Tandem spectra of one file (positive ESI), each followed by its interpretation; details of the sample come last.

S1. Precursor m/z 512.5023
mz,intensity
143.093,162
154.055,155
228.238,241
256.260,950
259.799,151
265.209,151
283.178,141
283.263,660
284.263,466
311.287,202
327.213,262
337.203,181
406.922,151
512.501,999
Best ion formula, uncertain: C32H66NO3+. Much of the strong signal is not assigned to this ion. RT 12.9 min.

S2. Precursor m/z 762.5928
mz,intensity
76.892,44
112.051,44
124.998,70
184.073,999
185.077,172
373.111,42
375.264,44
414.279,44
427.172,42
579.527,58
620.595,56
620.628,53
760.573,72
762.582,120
A weak lead: PC 34:0, C42H84NO8P, [M+H]+. RT 13.1 min.
Peaks: 124.998: C2H6O4P+; 184.073: C5H15NO4P+; 620.595: C40H78NO3+ (loss of C2H7O5P)

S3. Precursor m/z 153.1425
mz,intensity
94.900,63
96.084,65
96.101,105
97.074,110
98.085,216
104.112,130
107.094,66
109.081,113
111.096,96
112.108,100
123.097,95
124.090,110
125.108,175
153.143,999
Neutral losses: C3H6 to 111.096. No formula scored well. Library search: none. RT 14.9 min.

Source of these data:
Organism: Homo sapiens
Instrument: maXis
Method: aqueous extract, maXis
Material: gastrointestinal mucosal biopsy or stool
Project: Human dataset
